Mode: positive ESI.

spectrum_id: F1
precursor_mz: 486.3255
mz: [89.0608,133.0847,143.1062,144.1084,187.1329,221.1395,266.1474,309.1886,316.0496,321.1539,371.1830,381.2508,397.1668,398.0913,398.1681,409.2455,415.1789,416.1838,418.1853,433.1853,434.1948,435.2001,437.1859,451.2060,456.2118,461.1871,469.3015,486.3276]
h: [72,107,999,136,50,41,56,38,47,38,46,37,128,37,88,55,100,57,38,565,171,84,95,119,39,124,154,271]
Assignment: Likely formula C22H44O10 ([M+NH4]+, ion C22H48NO10+). Eluted at 4.2 min.

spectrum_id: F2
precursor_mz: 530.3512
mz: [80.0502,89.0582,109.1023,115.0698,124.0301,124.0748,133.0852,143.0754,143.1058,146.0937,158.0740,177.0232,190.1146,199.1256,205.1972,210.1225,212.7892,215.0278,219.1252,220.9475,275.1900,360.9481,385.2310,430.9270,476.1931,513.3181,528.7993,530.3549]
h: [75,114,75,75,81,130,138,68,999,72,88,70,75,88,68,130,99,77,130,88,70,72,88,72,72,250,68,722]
ann: [null,null,null,null,null,null,"C6H13O3+",null,"C8H15O2+",null,null,null,null,null,null,null,null,null,"C13H17NO2+•",null,null,null,null,null,null,null,null,"C24H52NO11+ precursor"]
Assignment: [M+NH4]+ of C24H48O11; best candidate, uncertain: CCCCCC(=O)OCCOCCOCCOCCOCCOCCOCCOCCOCCO. This scan alone may not settle the call. Estimated probability 0.64. Eluted at 4.3 min.
Structure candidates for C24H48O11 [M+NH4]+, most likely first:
  CCCCCC(=O)OCCOCCOCCOCCOCCOCCOCCOCCOCCO 0.64
  other 0.36

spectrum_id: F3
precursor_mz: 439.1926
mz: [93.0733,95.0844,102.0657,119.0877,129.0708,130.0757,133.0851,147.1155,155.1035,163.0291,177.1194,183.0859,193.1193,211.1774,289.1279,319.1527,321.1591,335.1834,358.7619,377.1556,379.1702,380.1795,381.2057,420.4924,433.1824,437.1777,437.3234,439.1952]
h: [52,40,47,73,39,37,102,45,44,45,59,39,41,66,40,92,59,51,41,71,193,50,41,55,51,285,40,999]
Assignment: Ion formula probably C20H32NaO9+. This scan alone may not settle the call. Eluted at 4.3 min.

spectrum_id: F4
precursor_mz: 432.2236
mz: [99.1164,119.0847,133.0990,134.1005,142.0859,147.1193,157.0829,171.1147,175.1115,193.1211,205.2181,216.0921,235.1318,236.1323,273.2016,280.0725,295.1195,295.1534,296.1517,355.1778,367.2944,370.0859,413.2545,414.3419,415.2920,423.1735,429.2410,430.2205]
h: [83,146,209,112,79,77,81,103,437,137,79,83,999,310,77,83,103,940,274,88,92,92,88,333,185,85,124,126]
ann: ["C7H15+","C9H11+",null,null,"C7H12NO2+",null,null,null,"C12H15O+","C12H17O2+",null,null,"C14H19O3+",null,null,null,null,"C16H23O5+",null,null,null,null,null,null,null,null,null,null]
Assignment: Ion formula probably C20H34NO9+. Estimated probability 0.63. Eluted at 4.2 min.

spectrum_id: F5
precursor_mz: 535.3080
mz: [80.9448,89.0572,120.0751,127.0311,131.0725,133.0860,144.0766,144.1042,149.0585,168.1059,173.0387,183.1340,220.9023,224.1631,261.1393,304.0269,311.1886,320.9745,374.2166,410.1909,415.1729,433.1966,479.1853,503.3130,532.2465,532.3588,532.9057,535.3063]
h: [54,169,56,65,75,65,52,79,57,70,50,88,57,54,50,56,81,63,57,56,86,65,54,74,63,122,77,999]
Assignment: Ion formula probably C24H48NaO11+. This ion alone may not settle the call. Eluted at 4.3 min.

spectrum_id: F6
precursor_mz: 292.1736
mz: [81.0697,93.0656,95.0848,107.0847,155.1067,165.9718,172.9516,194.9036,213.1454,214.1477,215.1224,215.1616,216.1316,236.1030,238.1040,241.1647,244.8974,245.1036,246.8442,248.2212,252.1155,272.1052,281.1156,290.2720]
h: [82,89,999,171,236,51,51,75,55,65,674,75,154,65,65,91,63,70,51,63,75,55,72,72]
ann: ["C6H9+",null,"C7H11+","C8H11+","C9H15O2+",null,null,null,null,null,null,null,null,null,null,null,null,null,null,null,null,null,null,null]
Assignment: Likely formula C13H22O6 ([M+NH4]+, ion C13H26NO6+). This scan alone may not settle the call. Estimated probability 0.76. Eluted at 4.3 min.

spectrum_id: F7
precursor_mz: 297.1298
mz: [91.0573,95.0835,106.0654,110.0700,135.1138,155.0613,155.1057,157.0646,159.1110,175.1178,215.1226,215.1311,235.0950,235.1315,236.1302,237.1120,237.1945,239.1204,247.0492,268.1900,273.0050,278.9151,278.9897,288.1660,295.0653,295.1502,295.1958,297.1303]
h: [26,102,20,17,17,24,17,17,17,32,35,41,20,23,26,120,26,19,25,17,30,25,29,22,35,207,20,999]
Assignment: Composition C13H22NaO6+; not identified further. This scan alone may not settle the call. Eluted at 4.3 min.

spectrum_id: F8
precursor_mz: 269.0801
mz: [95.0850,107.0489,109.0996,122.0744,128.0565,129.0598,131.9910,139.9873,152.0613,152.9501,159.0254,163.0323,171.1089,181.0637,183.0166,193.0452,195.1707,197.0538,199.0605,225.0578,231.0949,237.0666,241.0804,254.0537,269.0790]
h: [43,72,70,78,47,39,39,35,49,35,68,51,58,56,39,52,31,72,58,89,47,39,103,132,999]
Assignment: Ion formula probably C16H13O4+. Eluted at 4.2 min.

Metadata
Species: Homo sapiens
Mass spectrometer: maXis
Study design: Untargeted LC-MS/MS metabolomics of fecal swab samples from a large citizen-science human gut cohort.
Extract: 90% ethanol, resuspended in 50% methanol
Material: feces
Data set: AmericanGut3K dataset
